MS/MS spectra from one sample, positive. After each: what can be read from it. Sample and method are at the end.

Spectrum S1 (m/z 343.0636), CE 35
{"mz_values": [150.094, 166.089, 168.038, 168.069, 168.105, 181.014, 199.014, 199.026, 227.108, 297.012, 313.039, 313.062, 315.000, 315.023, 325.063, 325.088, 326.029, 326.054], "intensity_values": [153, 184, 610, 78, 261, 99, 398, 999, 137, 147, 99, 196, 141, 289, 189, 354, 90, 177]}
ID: Tentative composition C12H16NaO10+. This ion alone may not settle the call. Some main peaks are unassigned, so the spectrum may be mixed.

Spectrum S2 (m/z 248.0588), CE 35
{"mz_values": [129.066, 136.076, 151.075, 152.079, 168.102, 203.048, 220.957, 229.118, 230.010, 230.103, 231.032], "intensity_values": [28, 26, 999, 69, 110, 93, 38, 31, 36, 51, 151], "assignment": ["", "", "C9H11O2+ (H3NO3S lost)", "", "C9H14NO2+ (SO3 lost)", "", "", "", "", "", "C9H11O5S+ (NH3 lost)"]}
ID: Tentative composition C9H14NO5S+.
Candidates for C9H13NO5S [M+H]+, with the chance of each: 3-methoxytyramine sulfate, COc1cc(CCN)ccc1OS(=O)(=O)O 0.20 | not listed 0.80

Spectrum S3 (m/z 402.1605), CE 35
{"mz_values": [145.049, 163.060, 223.060, 226.068, 226.990, 245.000, 271.053, 287.067, 303.006, 303.071, 321.081, 339.092, 350.192, 359.198, 372.188, 381.193, 384.132, 394.182], "intensity_values": [267, 352, 118, 159, 140, 356, 493, 502, 121, 155, 999, 229, 208, 139, 194, 229, 121, 119], "assignment": ["C6H9O4+", "C6H11O5+", "C11H11O5+", "", "", "", "", "", "", "C12H15O9+ (C2H13NO3 lost)", "C12H17O10+ (C2H11NO2 lost)", "C12H19O11+ (C2H9NO lost)", "", "", "", "", "", ""]}
ID: Tentative composition C14H28NO12+.

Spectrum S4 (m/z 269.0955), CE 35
{"mz_values": [88.039, 106.065, 114.066, 130.050, 132.077, 138.037, 139.041, 140.053, 141.056, 155.081, 169.133, 195.076, 224.074, 227.085, 251.009, 251.085, 251.102, 252.086], "intensity_values": [35, 100, 26, 45, 21, 446, 25, 999, 48, 33, 44, 76, 22, 238, 65, 86, 22, 34], "assignment": ["", "C7H8N+", "", "C5H8NO3+", "", "C7H8NS+", "", "C7H10NS+", "", "", "C9H17N2O+ (C3O2S lost)", "C9H11N2O3+ (C3H6S lost)", "", "C10H15N2O2S+ (C2H2O lost)", "", "C12H15N2O2S+ (H2O lost)", "", ""]}
ID: Tentative composition C12H17N2O3S+.

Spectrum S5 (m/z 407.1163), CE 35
{"mz_values": [231.084, 232.087, 292.104, 363.024, 364.063, 379.020], "intensity_values": [999, 50, 37, 21, 54, 39], "assignment": ["C8H16NaO6+", "", "", "", "", ""]}
ID: Tentative composition C14H24NaO12+.

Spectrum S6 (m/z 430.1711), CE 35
{"mz_values": [140.016, 182.027, 236.128, 254.104, 254.139, 255.142, 301.133, 332.920, 412.159], "intensity_values": [23, 43, 35, 59, 999, 86, 27, 27, 22], "assignment": ["", "", "", "C12H16NO5+", "C13H20NO4+", "", "", "", ""]}
ID: Tentative composition C19H28NO10+.

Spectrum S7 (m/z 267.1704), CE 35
{"mz_values": [100.076, 168.102, 169.133, 170.137, 250.143], "intensity_values": [306, 85, 999, 57, 31], "assignment": ["C5H10NO+", "C9H14NO2+ (C5H9NO lost)", "C9H17N2O+ (C5H6O2 lost)", "", ""]}
ID: Likely formula C14H22N2O3 ([M+H]+, ion C14H23N2O3+).

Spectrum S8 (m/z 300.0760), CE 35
{"mz_values": [88.021, 134.027, 139.050, 151.087, 167.056, 169.097, 241.143, 255.171, 256.030, 271.075, 282.061, 282.097, 282.999, 283.129, 283.175, 284.113], "intensity_values": [94, 999, 51, 24, 615, 20, 31, 26, 30, 23, 76, 23, 32, 94, 67, 26], "assignment": ["C3H6NS+", "C4H8NO2S+", "C6H7N2O2+", "", "C6H7N4O2+", "", "", "", "", "", "", "", "", "", "", ""]}
ID: Tentative composition C10H14N5O4S+.

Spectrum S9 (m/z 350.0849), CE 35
{"mz_values": [174.053, 175.056, 271.038, 307.042], "intensity_values": [999, 54, 27, 38], "assignment": ["C8H9NNaO2+", "", "", ""]}
ID: [M+Na]+ of C14H17NO8; probably Acetaminophen glucuronide, CC(=O)Nc1ccc(OC2OC(C(=O)O)C(O)C(O)C2O)cc1 or a near isomer. Likely class: Organooxygen compounds.
Candidates for C14H17NO8 [M+Na]+, with the chance of each: Acetaminophen glucuronide, CC(=O)Nc1ccc(OC2OC(C(=O)O)C(O)C(O)C2O)cc1 0.89 | not listed 0.11

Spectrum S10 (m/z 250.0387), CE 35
{"mz_values": [98.976, 136.076, 186.022, 188.071, 193.122, 203.048, 204.033, 208.028, 208.998, 209.032, 219.124, 226.001, 226.039, 227.009, 227.996, 231.086, 232.028, 250.038], "intensity_values": [482, 63, 202, 45, 83, 87, 93, 999, 87, 60, 93, 141, 285, 115, 107, 86, 152, 73], "assignment": ["H3O4S+", "C8H10NO+", "C7H8NO3S+ (CH2O2 + H2O lost)", "", "", "", "C7H10NO4S+ (CH2O2 lost)", "C6H10NO5S+ (C2H2O lost)", "", "", "", "", "", "", "", "", "C8H10NO5S+ (H2O lost)", "C8H12NO6S+ precursor"]}
ID: Tentative composition C8H12NO6S+.

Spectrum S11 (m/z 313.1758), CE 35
{"mz_values": [100.076, 138.055, 138.091, 152.072, 169.134, 170.137, 223.021, 236.071, 241.031, 249.135, 250.087, 254.081, 268.097, 269.026, 278.081, 295.110, 296.077, 296.094], "intensity_values": [206, 47, 92, 30, 999, 52, 48, 35, 33, 67, 51, 71, 74, 39, 44, 47, 72, 292], "assignment": ["C5H10NO+", "C7H8NO2+", "C8H12NO+", "", "C9H17N2O+", "", "", "", "", "", "", "", "", "", "", "", "", ""]}
ID: Tentative composition C15H25N2O5+.

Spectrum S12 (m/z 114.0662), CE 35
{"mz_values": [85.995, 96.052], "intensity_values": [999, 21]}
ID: Tentative composition C4H8N3O+. Some main peaks are unassigned, so the spectrum may be mixed.

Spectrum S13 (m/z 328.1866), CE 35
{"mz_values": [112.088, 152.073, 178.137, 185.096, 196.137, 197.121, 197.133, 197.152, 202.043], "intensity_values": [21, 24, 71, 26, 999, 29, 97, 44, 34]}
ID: Tentative composition C15H26N3O5+. Some main peaks are unassigned, so the spectrum may be mixed.

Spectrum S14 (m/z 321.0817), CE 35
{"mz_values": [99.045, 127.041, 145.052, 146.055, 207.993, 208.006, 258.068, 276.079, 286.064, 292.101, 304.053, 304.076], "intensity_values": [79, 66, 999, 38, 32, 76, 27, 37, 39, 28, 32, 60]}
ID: Likely formula C12H16O10 ([M+H]+, ion C12H17O10+). Some main peaks are unassigned, so the spectrum may be mixed.

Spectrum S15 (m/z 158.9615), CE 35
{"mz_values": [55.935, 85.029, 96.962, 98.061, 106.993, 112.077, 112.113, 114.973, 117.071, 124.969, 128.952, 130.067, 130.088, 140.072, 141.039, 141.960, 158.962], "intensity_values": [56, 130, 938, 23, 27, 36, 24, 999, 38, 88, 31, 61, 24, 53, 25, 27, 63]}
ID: Likely inorganic or metal-containing ion.

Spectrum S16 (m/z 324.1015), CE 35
{"mz_values": [148.037, 149.021, 203.081, 204.085, 221.092, 305.150, 307.075], "intensity_values": [32, 23, 999, 78, 30, 32, 140], "assignment": ["", "", "C11H11N2O2+", "", "", "", "C14H15N2O4S+ (NH3 lost)"]}
ID: Tentative composition C14H18N3O4S+.

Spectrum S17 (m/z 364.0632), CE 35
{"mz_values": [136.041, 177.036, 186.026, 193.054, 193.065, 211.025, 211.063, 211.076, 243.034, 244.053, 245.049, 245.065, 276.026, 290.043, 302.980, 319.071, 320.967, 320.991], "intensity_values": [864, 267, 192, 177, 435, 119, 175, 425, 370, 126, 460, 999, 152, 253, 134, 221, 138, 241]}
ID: Reads as calcium adduct ion (CaC16H20O5S+).

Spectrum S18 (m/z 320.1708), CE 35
{"mz_values": [113.060, 123.044, 141.055, 145.050, 159.065, 207.992, 215.139, 221.092, 226.002, 243.087, 261.097, 261.131, 289.999, 292.998, 302.104, 302.970, 303.135, 308.009], "intensity_values": [276, 80, 266, 174, 999, 165, 101, 190, 272, 932, 117, 128, 274, 79, 95, 457, 105, 378], "assignment": ["C6H9O2+", "C7H7O2+", "C7H9O3+", "C6H9O4+", "C7H11O4+", "", "", "", "", "C11H15O6+ (C3H11NO lost)", "C11H17O7+ (C3H9N lost)", "C12H21O6+ (C2H5NO lost)", "", "", "", "", "", ""]}
ID: Tentative composition C14H26NO7+.

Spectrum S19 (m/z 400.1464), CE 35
{"mz_values": [136.062, 179.048, 224.091, 224.128, 225.073, 242.100, 267.083, 268.104, 286.153, 302.037, 304.161, 320.047, 320.959, 341.019, 356.110, 382.008, 383.102, 391.680], "intensity_values": [999, 306, 287, 171, 103, 209, 99, 900, 166, 106, 182, 201, 126, 123, 110, 152, 177, 356], "assignment": ["", "", "", "C12H18NO3+", "C6H13N2O7+", "C6H16N3O7+", "C8H15N2O8+", "C10H14N5O4+", "C11H20N5O4+", "C8H8N5O8+ (C7H14 lost)", "", "", "", "", "C14H18N3O8+ (CH4N2 lost)", "", "", ""]}
ID: Tentative composition C15H22N5O8+.
Candidates for C15H21N5O8 [M+H]+, with the chance of each: Nc1ncnc2c1ncn2C1OC(CO)C(O)C1OC1OC(CO)C(O)C1O 0.20 | Nc1ncnc2c1ncn2C1OC(COC2OC(CO)C(O)C2O)C(O)C1O 0.08 | Nc1ncnc2c1ncn2C1OC(CO)C(OC2OC(CO)C(O)C2O)C1O 0.04 | OCC1OC(Nc2ncnc3c2ncn3C2OC(CO)C(O)C2O)C(O)C1O 0.04 | N=c1c2ncn(C3OC(CO)C(O)C3O)c2ncn1C1OC(CO)C(O)C1O 0.03 | not listed 0.61

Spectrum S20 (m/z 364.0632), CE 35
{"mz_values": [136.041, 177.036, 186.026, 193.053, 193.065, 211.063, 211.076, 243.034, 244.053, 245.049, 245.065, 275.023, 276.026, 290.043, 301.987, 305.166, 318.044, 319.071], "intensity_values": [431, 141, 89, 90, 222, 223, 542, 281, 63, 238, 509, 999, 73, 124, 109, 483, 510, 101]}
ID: Reads as calcium adduct ion (CaC16H20O5S+).

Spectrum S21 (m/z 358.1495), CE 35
{"mz_values": [152.071, 178.086, 182.081, 182.118, 183.064, 196.097, 260.026, 278.037, 298.973, 316.984, 322.129, 330.025, 339.984, 340.139, 340.188, 341.073, 341.147, 341.171], "intensity_values": [95, 888, 565, 179, 84, 999, 208, 288, 163, 201, 94, 125, 303, 526, 105, 310, 118, 182], "assignment": ["C8H10NO2+", "C10H12NO2+", "C9H12NO3+", "C10H16NO2+", "C9H11O4+", "C10H14NO3+", "", "", "", "", "C16H20NO6+ (2 H2O lost)", "", "", "C16H22NO7+ (H2O lost)", "", "", "", ""]}
ID: Tentative composition C16H24NO8+.
Candidates for C16H23NO8 [M+H]+, with the chance of each: Bakankoside, C=CC1C(OC2OC(CO)C(O)C(O)C2O)OC=C2C(=O)NCCC21 0.13 | not listed 0.87

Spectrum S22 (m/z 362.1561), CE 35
{"mz_values": [185.071, 186.075, 187.042, 201.123, 202.127, 215.139, 229.118, 230.121, 245.077, 286.128, 302.000, 302.106, 302.970, 320.980, 326.134, 338.953, 344.145, 345.148], "intensity_values": [120, 124, 44, 880, 70, 34, 999, 65, 48, 33, 51, 75, 120, 186, 29, 32, 290, 36], "assignment": ["C11H9N2O+", "C8H12NO4+", "", "C9H17N2O3+", "", "", "C10H17N2O4+", "", "C9H13N2O6+", "", "", "", "", "", "", "", "C14H22N3O7+ (H2O lost)", ""]}
ID: Tentative composition C14H24N3O8+.

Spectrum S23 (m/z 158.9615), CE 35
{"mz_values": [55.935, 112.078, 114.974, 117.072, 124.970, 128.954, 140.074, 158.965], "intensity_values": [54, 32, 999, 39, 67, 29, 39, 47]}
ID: Likely inorganic or metal-containing ion.

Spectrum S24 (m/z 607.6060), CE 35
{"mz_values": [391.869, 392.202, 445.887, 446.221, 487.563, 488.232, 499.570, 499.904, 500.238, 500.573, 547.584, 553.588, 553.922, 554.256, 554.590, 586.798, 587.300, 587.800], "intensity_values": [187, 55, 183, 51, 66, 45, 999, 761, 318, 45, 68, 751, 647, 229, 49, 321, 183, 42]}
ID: Likely inorganic or metal-containing ion.

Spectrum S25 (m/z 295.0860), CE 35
{"mz_values": [114.066, 122.071, 123.079, 124.082, 174.102, 218.092, 251.096, 277.076, 277.118, 278.059], "intensity_values": [27, 919, 999, 40, 25, 39, 126, 21, 21, 42], "assignment": ["", "C6H8N3+", "", "", "", "", "C11H15N4OS+ (CO2 lost)", "", "", "C12H12N3O3S+ (NH3 lost)"]}
ID: Likely formula C12H14N4O3S ([M+H]+, ion C12H15N4O3S+).
Candidates for C12H14N4O3S [M+H]+, with the chance of each: Cc1ncc(Cn2c(C)c(CC(=O)O)sc2=O)c(N)n1 (in silico) 0.14 | Cc1ncc(C[n+]2csc(C(O)C(=O)[O-])c2C)c(N)n1 (in silico) 0.03 | not listed 0.83
